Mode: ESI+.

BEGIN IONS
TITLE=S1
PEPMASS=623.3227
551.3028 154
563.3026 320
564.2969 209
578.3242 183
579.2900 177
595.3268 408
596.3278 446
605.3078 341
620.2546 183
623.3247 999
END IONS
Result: Tentative composition C37H43N4O5+. Eluted at 8.3 min.

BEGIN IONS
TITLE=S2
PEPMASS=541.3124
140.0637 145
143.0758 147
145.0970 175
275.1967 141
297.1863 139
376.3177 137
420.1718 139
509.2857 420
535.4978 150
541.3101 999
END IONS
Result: Precursor loses CH4O to 509.2857. Small ions: 145.0970 C6H13N2O2+. No confident formula. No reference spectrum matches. Eluted at 7.6 min.

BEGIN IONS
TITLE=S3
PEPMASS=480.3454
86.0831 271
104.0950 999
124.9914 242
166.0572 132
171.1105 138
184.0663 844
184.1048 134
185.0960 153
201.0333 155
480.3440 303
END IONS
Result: No confident formula. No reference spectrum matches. Eluted at 6.1 min.

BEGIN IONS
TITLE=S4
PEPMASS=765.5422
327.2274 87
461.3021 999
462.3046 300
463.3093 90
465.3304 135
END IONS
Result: Tentative composition C44H78O8P+. This ion alone may not settle the call. Estimated probability 0.66. Eluted at 7.8 min.
Annotated peaks: 461.3021 = C24H46O6P+

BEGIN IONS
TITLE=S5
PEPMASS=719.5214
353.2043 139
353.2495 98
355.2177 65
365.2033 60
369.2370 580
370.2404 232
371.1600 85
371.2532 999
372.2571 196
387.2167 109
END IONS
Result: Candidate ion formulas, none certain: C41H71N2O8+ 0.10. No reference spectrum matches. Eluted at 7.0 min.

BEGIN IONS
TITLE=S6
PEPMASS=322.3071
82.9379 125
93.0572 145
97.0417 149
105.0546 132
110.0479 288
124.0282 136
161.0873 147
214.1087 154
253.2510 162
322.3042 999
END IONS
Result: Small ions: 105.0546 C4H9O3+. No confident formula. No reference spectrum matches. Eluted at 10.1 min.

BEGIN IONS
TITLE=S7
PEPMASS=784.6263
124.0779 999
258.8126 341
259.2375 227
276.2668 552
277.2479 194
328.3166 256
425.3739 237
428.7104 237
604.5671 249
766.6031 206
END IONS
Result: Tentative composition C45H86NO9+. A better scan would help confirm this. Much of the strong signal is not assigned to this ion. Eluted at 11.3 min.

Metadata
Species named by the depositors: Porites
Acquired on: maXis
Method: maXis QTOF
Project: Coral Interface Metabolomics
Keywords: Coral
